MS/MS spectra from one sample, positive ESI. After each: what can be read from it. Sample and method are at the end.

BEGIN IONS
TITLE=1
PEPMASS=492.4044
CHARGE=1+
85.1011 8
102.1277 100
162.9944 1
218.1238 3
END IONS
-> Tentative composition C30H54NO4+. (p = 0.64). Retention time: 702 s. CE 30.
Annotated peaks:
  102.1277: C6H16N+
  85.1011: C6H13+

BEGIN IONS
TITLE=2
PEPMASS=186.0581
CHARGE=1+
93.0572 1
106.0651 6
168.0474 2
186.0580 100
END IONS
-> Tentative composition C8H12NO2S+. The call may need more than this one scan. (p = 0.81). Retention time: 701 s. CE 30.
Annotated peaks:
  186.0580: C8H12NO2S+ precursor
  168.0474: C8H10NOS+ loss of H2O
  106.0651: C7H8N+ loss of CH4O2S
  93.0572: C6H7N+•

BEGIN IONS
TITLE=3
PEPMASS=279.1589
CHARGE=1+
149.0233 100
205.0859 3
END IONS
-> Tentatively Dibutyl phthalate, CCCCOC(=O)c1ccccc1C(=O)OCCCC or a related isomer (C16H22O4, [M+H]+). Class: Benzene and substituted derivatives. (p = 0.57). Retention time: 700 s. CE 30.
Annotated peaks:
  149.0233: C8H5O3+
Ranked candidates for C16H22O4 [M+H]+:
  Dibutyl phthalate, CCCCOC(=O)c1ccccc1C(=O)OCCCC: 44%
  Diisobutyl phthalate, CC(C)COC(=O)c1ccccc1C(=O)OCC(C)C: 6%
  Octyl hydrogen phthalate, CCCCCCCCOC(=O)c1ccccc1C(=O)O: 5%
  something else: 45%

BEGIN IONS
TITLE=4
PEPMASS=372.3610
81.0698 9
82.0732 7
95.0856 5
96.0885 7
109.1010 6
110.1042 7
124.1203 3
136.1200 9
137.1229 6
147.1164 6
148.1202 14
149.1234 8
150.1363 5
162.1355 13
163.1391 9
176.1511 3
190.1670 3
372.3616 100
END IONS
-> Low-mass fragments fit 147.1164 C11H15+, 109.1010 C8H13+, 95.0856 C7H11+, 81.0698 C6H9+. Formula: undetermined. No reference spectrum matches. Retention time: 699 s. CE 30.

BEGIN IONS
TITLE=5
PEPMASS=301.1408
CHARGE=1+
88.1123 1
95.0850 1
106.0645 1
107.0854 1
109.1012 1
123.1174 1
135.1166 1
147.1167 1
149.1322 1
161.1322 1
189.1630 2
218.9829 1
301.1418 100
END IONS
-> Tentatively Dibutyl phthalate, CCCCOC(=O)c1ccccc1C(=O)OCCCC or a related isomer (C16H22O4, [M+Na]+). This ion alone may not settle the call. (p = 0.54). Retention time: 700 s. CE 30.
Annotated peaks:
  301.1418: C16H22NaO4+ precursor
  189.1630: C14H21+
  161.1322: C12H17+
  149.1322: C11H17+
  147.1167: C11H15+
  135.1166: C10H15+
  123.1174: C9H15+
  109.1012: C8H13+
  107.0854: C8H11+
  95.0850: C7H11+

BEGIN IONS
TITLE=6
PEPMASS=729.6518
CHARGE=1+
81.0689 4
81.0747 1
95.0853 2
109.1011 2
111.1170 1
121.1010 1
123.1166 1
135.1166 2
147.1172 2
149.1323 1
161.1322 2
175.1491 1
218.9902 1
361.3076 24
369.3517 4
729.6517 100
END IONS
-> A weak lead: CE 22:1, C49H86O2, [M+Na]+. (p = 0.69). Retention time: 700 s. CE 30.
Annotated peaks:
  729.6517: C49H86NaO2+ precursor
  369.3517: C27H45+
  361.3076: C22H42NaO2+
  161.1322: C12H17+
  149.1323: C11H17+
  147.1172: C11H15+
  135.1166: C10H15+
  109.1011: C8H13+
  95.0853: C7H11+
  81.0689: C6H9+

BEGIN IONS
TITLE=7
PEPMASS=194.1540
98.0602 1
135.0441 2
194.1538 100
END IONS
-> Tentative composition C12H20NO+. Retention time: 702 s. CE 30.

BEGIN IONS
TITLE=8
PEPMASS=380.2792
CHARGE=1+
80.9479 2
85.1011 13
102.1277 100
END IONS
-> Tentative composition C22H38NO4+. (p = 0.82). Retention time: 701 s. CE 30.
Annotated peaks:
  102.1277: C6H16N+
  85.1011: C6H13+

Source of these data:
Organism or sample type: Homo sapiens
Instrument: Thermo Q Exactive HF hybrid Orbitrap
Mass range: lowmz
Method: reversed phase C18, positive mode
Time: 6 days
Treatment: fatty acid supplementation
Genotype: HADHA mutant
Material: iPSC-derived cardiomyocytes
Title: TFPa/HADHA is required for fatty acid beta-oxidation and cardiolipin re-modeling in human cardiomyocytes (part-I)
